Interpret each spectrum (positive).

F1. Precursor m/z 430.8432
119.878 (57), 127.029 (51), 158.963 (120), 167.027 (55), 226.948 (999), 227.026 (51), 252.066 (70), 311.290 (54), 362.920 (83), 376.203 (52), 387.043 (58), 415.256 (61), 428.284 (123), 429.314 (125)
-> Likely inorganic or metal-containing ion. This scan alone may not settle the call. Elutes at 720 s.

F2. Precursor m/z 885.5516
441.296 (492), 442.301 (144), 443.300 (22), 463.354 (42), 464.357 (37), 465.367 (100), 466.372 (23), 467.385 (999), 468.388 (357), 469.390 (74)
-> Ion formula probably C55H73N4O6+. This ion alone may not settle the call. Elutes at 640 s.

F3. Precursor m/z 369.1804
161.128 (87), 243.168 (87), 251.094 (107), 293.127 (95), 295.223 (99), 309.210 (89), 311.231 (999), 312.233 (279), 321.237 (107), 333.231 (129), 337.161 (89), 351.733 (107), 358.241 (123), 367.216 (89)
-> Ion formula probably C21H25N2O4+. Elutes at 482 s.

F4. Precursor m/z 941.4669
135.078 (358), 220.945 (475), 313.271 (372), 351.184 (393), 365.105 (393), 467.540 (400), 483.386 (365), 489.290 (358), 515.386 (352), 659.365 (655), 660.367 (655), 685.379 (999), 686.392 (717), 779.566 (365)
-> Ion formula probably C45H74N5O10S3+. The selected precursor is its M+1 isotope peak. Elutes at 512 s.

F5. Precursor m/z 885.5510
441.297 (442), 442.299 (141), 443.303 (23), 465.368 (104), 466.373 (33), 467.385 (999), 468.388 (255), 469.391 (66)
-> Ion formula probably C55H73N4O6+. This ion alone may not settle the call. Elutes at 642 s.

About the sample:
Sample origin: Cyanobacteria
Acquired on: maXis
Preparation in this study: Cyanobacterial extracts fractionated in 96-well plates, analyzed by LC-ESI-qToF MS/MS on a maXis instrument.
Method: LC-ESI-qToF MS/MS, maXis
Study: Cyanobacteria
